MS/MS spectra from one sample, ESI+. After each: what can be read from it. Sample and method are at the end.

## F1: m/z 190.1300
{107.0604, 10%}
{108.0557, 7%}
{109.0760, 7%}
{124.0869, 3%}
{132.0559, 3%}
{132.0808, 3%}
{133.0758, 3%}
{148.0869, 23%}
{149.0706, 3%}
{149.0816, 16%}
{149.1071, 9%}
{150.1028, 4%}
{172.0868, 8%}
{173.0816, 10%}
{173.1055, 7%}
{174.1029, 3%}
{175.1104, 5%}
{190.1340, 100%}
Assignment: Small ions: 124.0869 C6H10N3+, 109.0760 C6H9N2+. Observed at 11.8 min.

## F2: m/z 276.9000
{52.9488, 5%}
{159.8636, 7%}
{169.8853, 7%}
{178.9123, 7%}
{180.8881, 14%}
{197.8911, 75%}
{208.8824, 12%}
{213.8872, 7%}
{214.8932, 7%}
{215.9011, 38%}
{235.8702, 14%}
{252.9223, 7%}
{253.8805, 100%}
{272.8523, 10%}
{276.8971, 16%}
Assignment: Likely inorganic or metal-containing ion. Observed at 12.0 min.

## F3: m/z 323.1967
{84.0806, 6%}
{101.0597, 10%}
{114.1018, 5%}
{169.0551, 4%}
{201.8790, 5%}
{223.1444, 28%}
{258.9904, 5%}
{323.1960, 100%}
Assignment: Fragment formulas: 223.1444 C12H19N2O2+, 101.0597 C5H9O2+. Best ion formula, uncertain: C17H27N2O4+. Observed at 2.6 min.

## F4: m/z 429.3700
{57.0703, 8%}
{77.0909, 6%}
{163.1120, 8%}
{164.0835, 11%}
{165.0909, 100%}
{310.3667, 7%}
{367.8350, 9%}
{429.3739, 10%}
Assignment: Small ions: 163.1120 C11H15O+, 57.0703 C4H9+. Candidate ion formulas, none certain: C24H49N2O4+ (70% of fragment height). Observed at 10.0 min.

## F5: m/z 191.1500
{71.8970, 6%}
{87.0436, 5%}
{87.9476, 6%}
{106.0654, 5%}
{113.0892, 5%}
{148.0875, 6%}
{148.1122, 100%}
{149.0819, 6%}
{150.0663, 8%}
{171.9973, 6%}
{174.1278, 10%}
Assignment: Not annotated. Observed at 8.3 min.

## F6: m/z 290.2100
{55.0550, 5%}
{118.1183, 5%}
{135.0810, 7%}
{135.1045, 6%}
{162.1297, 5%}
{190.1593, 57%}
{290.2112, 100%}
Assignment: Best ion formula, uncertain: C18H28NO2+. A better scan would help confirm this. Observed at 3.6 min.

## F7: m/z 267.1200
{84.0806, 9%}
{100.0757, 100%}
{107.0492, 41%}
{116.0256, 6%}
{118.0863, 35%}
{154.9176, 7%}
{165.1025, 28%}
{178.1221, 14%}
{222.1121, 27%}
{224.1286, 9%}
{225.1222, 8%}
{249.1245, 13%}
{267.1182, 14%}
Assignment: Small ions: 165.1025 C9H13N2O+, 118.0863 C5H12NO2+, 100.0757 C5H10NO+, 84.0806 C5H10N+. Candidate ion formulas, none certain: C10H15N6O3+ (83% of fragment height). Observed at 2.8 min.

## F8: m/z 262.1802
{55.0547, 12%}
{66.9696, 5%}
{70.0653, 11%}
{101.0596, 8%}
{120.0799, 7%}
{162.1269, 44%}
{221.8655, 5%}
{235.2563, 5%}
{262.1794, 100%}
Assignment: Best ion formula, uncertain: C16H24NO2+. Another ion of the same compound would help confirm this. Observed at 3.0 min.

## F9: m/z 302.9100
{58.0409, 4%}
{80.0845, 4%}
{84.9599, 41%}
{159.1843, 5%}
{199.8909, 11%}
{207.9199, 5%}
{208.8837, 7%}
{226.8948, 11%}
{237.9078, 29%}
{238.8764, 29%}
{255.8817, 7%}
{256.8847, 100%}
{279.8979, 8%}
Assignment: Likely inorganic or metal-containing ion. Observed at 12.0 min.

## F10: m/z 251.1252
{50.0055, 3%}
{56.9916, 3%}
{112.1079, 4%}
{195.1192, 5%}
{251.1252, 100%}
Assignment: Best ion formula, uncertain: C12H20NaO4+. Observed at 4.0 min.

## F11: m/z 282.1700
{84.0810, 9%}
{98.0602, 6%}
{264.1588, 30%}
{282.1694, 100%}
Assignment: Losses from the precursor: H2O to 264.1588. Fragment formulas: 264.1588 C15H22NO3+, 98.0602 C5H8NO+, 84.0810 C5H10N+. C15H24NO4+; most likely C15H23NO4 as [M+H]+. No structure assigned. Observed at 2.6 min.
Possible structures for C15H23NO4 [M+H]+ (probability): ethyl 4-[bis(2-hydroxypropyl)amino]benzoate, CCOC(=O)c1ccc(N(CC(C)O)CC(C)O)cc1 (0.31); something else (0.69)

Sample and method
Organism: Rattus norvegicus
Mass spectrometer: Q Exactive
Study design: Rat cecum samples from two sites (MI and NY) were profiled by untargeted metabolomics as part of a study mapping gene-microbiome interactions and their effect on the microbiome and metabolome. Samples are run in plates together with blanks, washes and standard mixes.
Material: cecum
Extract: 50% MeOH
Method: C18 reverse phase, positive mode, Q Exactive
Setting: site NY
Data set: CMI - SEED - Cecum Metabolomics
